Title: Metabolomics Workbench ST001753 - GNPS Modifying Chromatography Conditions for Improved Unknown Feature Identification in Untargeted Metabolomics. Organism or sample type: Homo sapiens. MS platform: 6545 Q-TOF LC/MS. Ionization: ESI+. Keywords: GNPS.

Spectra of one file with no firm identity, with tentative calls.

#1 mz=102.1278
41.0397; 0.078 | 44.0503; 0.107 (C2H6N+ (C4H10 lost)) | 46.0652; 0.558 (C2H8N+ (C4H8 lost)) | 57.0695; 0.034 | 58.0655; 1.000 (C3H8N+ (C3H8 lost)) | 72.0822; 0.107 | 74.0964; 0.483 (C4H12N+ (C2H4 lost)) | 85.9366; 0.032 | 102.1276; 0.566 (C6H16N+ (precursor))
-> Likely Triethylamine, CCN(CC)CC (C6H15N, [M+H]+). Class: Organonitrogen compounds.
Possible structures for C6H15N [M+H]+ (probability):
Triethylamine, CCN(CC)CC 0.80
something else 0.20

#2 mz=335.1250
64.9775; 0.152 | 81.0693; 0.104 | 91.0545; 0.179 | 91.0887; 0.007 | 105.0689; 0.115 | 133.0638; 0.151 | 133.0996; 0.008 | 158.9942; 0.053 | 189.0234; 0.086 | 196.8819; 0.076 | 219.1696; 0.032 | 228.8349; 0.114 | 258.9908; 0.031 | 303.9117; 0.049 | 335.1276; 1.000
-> Fragments with one fitting formula: 91.0545 C7H7+, 81.0693 C6H9+. Often a marker: 91.0545 (benzyl or tropylium); isomers are possible.

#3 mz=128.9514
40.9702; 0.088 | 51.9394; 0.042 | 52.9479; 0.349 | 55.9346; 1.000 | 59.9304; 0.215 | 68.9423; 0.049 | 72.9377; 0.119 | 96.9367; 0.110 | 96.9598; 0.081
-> Likely inorganic or metal-containing ion.
